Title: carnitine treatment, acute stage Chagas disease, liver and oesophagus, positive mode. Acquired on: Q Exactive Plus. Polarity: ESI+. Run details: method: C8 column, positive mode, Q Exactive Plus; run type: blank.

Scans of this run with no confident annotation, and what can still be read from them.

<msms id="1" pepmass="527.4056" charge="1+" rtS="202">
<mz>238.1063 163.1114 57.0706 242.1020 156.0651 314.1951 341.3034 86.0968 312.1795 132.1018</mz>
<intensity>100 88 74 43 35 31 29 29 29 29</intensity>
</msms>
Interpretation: Candidate ion formulas, none certain: C29H55N2O6+ 0.56. Under C29H55N2O6+: main product ions: 341.3034 C21H41O3+, 314.1951 C16H28NO5+, 312.1795 C16H26NO5+, 242.1020 C11H16NO5+, 238.1063 C12H16NO4+, 163.1114 C11H15O+, 156.0651 C7H10NO3+, 132.1018 C6H14NO2+, 86.0968 C5H12N+, 57.0706 C4H9+.

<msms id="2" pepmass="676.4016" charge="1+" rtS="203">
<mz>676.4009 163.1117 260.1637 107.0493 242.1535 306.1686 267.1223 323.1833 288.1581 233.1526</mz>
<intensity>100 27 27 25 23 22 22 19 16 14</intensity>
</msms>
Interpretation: Low-mass fragments fit 107.0493 C7H7O+.

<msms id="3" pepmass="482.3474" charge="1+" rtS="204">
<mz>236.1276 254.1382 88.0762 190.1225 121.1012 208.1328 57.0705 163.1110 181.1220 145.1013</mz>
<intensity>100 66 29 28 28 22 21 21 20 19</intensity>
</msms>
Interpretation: Tentative composition C27H48NO6+. Estimated probability 0.68.
Fragment ions: 254.1382 C13H20NO4+; 236.1276 C13H18NO3+; 208.1328 C12H18NO2+; 190.1225 C12H16NO+; 181.1220 C11H17O2+; 163.1110 C11H15O+; 145.1013 C11H13+; 121.1012 C9H13+; 88.0762 C4H10NO+; 57.0705 C4H9+

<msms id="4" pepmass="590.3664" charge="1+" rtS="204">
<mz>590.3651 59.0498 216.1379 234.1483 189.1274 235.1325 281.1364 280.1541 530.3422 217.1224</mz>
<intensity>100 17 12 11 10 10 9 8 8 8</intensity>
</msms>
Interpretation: Low-mass fragments fit 59.0498 C3H7O+. Candidate ion formulas, none certain: C31H53NNaO8+ 0.13.

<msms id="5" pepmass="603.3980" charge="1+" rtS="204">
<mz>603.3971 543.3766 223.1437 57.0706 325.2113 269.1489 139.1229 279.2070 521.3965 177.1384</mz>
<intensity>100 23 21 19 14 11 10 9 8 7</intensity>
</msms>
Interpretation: Tentative composition C32H56N2NaO7+. Estimated probability 0.68.
Fragment ions: 603.3971 C32H56N2NaO7+ (precursor); 543.3766 C30H52N2NaO5+ (loss of C2H4O2); 521.3965 C30H53N2O5+ (loss of C2H3NaO2); 269.1489 C13H21N2O4+; 223.1437 C12H19N2O2+; 177.1384 C11H17N2+; 139.1229 C8H15N2+; 57.0706 C4H9+

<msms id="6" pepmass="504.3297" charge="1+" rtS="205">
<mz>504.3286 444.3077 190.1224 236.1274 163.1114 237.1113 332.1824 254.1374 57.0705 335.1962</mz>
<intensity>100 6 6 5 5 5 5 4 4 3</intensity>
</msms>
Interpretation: Mass differences fit C2H4O2 to 444.3077. Low-mass fragments fit 57.0705 C4H9+.

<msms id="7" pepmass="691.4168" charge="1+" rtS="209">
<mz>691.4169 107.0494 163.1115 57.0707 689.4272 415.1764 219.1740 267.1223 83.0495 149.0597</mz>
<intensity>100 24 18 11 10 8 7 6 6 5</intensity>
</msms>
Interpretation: Ion C40H60NaO8+, likely [M+Na]+ of C40H60O8; structure open. Likely class: Benzene and substituted derivatives. Another ion of the same compound would help confirm this. Estimated probability 0.90.
Fragment ions: 691.4169 C40H60NaO8+ (precursor); 415.1764 C23H27O7+; 267.1223 C14H19O5+; 219.1740 C15H23O+; 163.1115 C11H15O+; 149.0597 C9H9O2+; 107.0494 C7H7O+; 83.0495 C5H7O+; 57.0707 C4H9+

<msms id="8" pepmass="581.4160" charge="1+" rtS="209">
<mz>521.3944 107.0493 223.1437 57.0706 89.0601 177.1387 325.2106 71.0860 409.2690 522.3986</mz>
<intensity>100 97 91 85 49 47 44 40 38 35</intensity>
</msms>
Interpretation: Mass differences fit C2H4O2 to 521.3944. Low-mass fragments fit 107.0493 C7H7O+, 89.0601 C4H9O2+, 71.0860 C5H11+, 57.0706 C4H9+. Commonly read as 89.0601 (polyethylene glycol unit), though other structures fit. Candidate ion formulas, none certain: C32H57N2O7+ 0.37.

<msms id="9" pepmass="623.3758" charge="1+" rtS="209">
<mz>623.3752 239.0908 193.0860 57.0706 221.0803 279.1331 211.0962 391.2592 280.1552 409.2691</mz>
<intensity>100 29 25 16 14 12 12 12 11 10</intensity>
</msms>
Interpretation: Low-mass fragments fit 57.0706 C4H9+.

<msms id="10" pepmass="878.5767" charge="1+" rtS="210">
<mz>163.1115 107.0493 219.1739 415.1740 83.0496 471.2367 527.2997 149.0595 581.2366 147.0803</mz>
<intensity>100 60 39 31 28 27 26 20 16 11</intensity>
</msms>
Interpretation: Ion C52H80NO10+, likely [M+NH4]+ of C52H76O10; structure open. Estimated probability 0.75.
Fragment ions: 581.2366 C32H37O10+; 527.2997 C31H43O7+; 471.2367 C27H35O7+; 415.1740 C23H27O7+; 219.1739 C15H23O+; 163.1115 C11H15O+; 149.0595 C9H9O2+; 147.0803 C10H11O+; 107.0493 C7H7O+; 83.0496 C5H7O+

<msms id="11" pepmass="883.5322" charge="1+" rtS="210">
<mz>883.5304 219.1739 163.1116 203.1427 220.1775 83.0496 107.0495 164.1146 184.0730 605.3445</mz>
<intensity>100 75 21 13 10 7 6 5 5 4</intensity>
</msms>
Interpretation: Ion C52H76NaO10+, likely [M+Na]+ of C52H76O10; structure open. Another ion of the same compound would help confirm this. Estimated probability 0.71.
Fragment ions: 883.5304 C52H76NaO10+ (precursor); 219.1739 C15H23O+; 203.1427 C14H19O+; 163.1116 C11H15O+; 107.0495 C7H7O+; 83.0496 C5H7O+

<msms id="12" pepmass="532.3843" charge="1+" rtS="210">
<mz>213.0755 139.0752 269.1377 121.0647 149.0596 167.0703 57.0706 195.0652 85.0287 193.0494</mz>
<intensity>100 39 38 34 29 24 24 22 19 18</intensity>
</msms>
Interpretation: Low-mass fragments fit 85.0287 C4H5O2+, 57.0706 C4H9+.

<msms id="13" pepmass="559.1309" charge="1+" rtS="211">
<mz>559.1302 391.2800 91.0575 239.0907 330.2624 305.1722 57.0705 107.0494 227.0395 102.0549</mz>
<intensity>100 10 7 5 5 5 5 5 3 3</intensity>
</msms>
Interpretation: Low-mass fragments fit 107.0494 C7H7O+, 102.0549 C4H8NO2+, 57.0705 C4H9+.

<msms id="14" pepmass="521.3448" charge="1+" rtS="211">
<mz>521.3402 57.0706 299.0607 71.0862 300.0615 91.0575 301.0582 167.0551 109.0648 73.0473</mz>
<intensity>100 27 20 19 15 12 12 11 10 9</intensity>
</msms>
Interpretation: Low-mass fragments fit 71.0862 C5H11+, 57.0706 C4H9+.

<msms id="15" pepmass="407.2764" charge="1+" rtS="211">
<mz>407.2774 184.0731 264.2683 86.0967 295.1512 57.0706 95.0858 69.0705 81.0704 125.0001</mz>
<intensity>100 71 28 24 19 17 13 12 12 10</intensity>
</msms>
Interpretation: Low-mass fragments fit 95.0858 C7H11+, 86.0967 C5H12N+, 81.0704 C6H9+, 69.0705 C5H9+, 57.0706 C4H9+.

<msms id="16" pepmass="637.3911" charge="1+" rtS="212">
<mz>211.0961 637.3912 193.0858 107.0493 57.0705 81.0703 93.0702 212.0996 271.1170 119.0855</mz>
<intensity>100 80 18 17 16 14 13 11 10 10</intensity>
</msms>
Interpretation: Low-mass fragments fit 119.0855 C9H11+, 107.0493 C7H7O+, 93.0702 C7H9+, 81.0703 C6H9+, 57.0705 C4H9+. Candidate ion formulas, none certain: C30H57N2O12+ 0.12.

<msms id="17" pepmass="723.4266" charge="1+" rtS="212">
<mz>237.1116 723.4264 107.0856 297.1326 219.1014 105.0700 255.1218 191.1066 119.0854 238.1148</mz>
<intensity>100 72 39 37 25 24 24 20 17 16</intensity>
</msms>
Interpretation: Low-mass fragments fit 119.0854 C9H11+, 107.0856 C8H11+, 105.0700 C8H9+. Candidate ion formulas, none certain: C46H59O7+ 0.21; C34H63N2O14+ 0.10.

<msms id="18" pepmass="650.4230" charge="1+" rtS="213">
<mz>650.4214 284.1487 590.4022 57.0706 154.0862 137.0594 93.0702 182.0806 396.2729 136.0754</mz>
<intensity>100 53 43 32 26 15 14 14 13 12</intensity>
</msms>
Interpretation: Mass differences fit C2H4O2 to 590.4022. Low-mass fragments fit 93.0702 C7H9+, 57.0706 C4H9+. Candidate ion formulas, none certain: C36H60NO9+ 0.15.

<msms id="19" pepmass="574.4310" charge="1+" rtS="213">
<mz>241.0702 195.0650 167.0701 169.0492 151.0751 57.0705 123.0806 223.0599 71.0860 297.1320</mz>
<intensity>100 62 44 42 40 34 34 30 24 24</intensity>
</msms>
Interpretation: Ion C31H60NO8+, likely [M+NH4]+ of C31H56O8; structure open. Estimated probability 0.87.
Fragment ions: 297.1320 C15H21O6+; 241.0702 C11H13O6+; 223.0599 C11H11O5+; 195.0650 C10H11O4+; 169.0492 C8H9O4+; 167.0701 C9H11O3+; 151.0751 C9H11O2+; 123.0806 C8H11O+; 71.0860 C5H11+; 57.0705 C4H9+

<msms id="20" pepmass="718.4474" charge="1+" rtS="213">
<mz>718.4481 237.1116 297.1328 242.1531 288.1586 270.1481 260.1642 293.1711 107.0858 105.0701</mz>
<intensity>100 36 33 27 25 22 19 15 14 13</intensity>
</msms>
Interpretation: Low-mass fragments fit 107.0858 C8H11+, 105.0701 C8H9+.

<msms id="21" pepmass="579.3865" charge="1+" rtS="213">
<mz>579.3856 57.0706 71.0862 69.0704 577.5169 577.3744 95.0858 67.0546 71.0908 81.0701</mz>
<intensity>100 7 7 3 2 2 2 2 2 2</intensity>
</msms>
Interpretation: Ion C31H56NaO8+, likely [M+Na]+ of C31H56O8; structure open. Another ion of the same compound would help confirm this. Estimated probability 0.86.
Fragment ions: 579.3856 C31H56NaO8+ (precursor); 95.0858 C7H11+; 81.0701 C6H9+; 71.0862 C5H11+; 69.0704 C5H9+; 67.0546 C5H7+; 57.0706 C4H9+

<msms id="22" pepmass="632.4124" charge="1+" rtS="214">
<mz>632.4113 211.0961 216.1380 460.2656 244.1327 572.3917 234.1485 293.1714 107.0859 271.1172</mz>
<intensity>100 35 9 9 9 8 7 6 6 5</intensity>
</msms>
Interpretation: Tentative composition C34H59NNaO8+. Another ion of the same compound would help confirm this. Estimated probability 0.80.
Fragment ions: 632.4113 C34H59NNaO8+ (precursor); 572.3917 C32H55NNaO6+ (loss of C2H4O2); 460.2656 C24H39NNaO6+ (loss of C10H20O2); 293.1714 C15H26NaO4+; 271.1172 C13H19O6+; 244.1327 C15H18NO2+; 234.1485 C14H20NO2+; 216.1380 C14H18NO+; 211.0961 C11H15O4+; 107.0859 C8H11+

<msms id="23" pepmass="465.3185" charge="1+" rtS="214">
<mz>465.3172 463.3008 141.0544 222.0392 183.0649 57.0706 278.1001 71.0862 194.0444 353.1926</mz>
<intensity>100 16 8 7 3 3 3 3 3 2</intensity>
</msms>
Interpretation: Low-mass fragments fit 71.0862 C5H11+, 57.0706 C4H9+.

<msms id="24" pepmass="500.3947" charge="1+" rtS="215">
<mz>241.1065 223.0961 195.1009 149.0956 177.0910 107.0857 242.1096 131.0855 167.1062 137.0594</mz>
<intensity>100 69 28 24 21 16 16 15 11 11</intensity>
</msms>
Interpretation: Candidate ion formulas, none certain: C28H54NO6+ 0.86. Under C28H54NO6+: peaks explained: 241.1065 C12H17O5+, 223.0961 C12H15O4+, 195.1009 C11H15O3+, 177.0910 C11H13O2+, 167.1062 C10H15O2+, 149.0956 C10H13O+, 137.0594 C8H9O2+, 131.0855 C10H11+, 107.0857 C8H11+.

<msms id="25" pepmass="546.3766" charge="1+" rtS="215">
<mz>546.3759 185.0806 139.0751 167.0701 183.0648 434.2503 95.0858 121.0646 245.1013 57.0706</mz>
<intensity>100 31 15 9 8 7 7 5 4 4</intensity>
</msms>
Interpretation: Low-mass fragments fit 95.0858 C7H11+, 57.0706 C4H9+.

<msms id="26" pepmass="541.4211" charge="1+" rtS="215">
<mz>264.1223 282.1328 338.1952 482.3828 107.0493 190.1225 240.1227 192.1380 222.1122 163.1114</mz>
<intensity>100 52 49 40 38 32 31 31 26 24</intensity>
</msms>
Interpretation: Candidate ion formulas, none certain: C30H57N2O6+ 0.52. Under C30H57N2O6+: main product ions: 482.3828 C28H52NO5+, 282.1328 C14H20NO5+, 264.1223 C14H18NO4+, 240.1227 C12H18NO4+, 222.1122 C12H16NO3+, 192.1380 C12H18NO+, 190.1225 C12H16NO+, 163.1114 C11H15O+, 107.0493 C7H7O+.

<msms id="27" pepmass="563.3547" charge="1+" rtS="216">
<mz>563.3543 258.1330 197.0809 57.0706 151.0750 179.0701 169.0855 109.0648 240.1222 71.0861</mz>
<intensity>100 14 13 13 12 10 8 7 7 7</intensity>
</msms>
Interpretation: Low-mass fragments fit 71.0861 C5H11+, 57.0706 C4H9+. Candidate ion formulas, none certain: C27H51N2O10+ 0.17.

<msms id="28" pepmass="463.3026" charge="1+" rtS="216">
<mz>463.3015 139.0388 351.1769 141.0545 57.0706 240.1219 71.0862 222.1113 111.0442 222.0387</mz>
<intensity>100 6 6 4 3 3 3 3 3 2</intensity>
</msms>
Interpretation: Tentative composition C25H44NaO6+. Estimated probability 0.60.
Fragment ions: 463.3015 C25H44NaO6+ (precursor); 351.1769 C17H28NaO6+ (loss of C8H16); 141.0545 C7H9O3+; 139.0388 C7H7O3+; 111.0442 C6H7O2+; 71.0862 C5H11+; 57.0706 C4H9+

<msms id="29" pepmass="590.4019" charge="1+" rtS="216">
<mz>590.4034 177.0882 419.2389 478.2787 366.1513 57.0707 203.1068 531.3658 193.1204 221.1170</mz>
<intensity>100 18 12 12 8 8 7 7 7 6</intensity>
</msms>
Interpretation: Low-mass fragments fit 57.0707 C4H9+.

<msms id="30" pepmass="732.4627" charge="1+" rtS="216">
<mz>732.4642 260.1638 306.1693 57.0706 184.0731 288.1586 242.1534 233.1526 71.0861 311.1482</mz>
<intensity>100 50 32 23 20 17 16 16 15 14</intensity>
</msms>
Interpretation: Low-mass fragments fit 71.0861 C5H11+, 57.0706 C4H9+.

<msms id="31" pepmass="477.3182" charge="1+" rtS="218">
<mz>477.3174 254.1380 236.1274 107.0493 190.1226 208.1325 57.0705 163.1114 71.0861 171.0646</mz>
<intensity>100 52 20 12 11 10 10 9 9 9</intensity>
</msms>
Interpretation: Low-mass fragments fit 107.0493 C7H7O+, 71.0861 C5H11+, 57.0705 C4H9+.

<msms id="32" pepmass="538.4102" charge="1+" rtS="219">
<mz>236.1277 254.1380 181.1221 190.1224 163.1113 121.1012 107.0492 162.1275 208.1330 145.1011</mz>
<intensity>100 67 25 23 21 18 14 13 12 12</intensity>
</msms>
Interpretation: Candidate ion formulas, none certain: C31H56NO6+ 0.89. Under C31H56NO6+: assigned ions: 254.1380 C13H20NO4+, 236.1277 C13H18NO3+, 208.1330 C12H18NO2+, 190.1224 C12H16NO+, 181.1221 C11H17O2+, 163.1113 C11H15O+, 162.1275 C11H16N+, 145.1011 C11H13+, 121.1012 C9H13+, 107.0492 C7H7O+.

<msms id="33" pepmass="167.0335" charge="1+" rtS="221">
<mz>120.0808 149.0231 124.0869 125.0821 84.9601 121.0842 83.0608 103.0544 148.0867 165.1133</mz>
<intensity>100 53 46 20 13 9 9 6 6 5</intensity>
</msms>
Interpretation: Mass differences fit H2O to 149.0231.

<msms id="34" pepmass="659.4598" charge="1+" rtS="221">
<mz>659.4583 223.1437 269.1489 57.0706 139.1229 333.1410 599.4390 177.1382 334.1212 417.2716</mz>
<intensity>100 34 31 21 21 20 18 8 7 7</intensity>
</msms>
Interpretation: Tentative composition C36H64N2NaO7+. Estimated probability 0.59.
Fragment ions: 659.4583 C36H64N2NaO7+ (precursor); 599.4390 C34H60N2NaO5+ (loss of C2H4O2); 417.2716 C22H38N2NaO4+; 333.1410 C15H22N2NaO5+; 269.1489 C13H21N2O4+; 223.1437 C12H19N2O2+; 177.1382 C11H17N2+; 139.1229 C8H15N2+; 57.0706 C4H9+
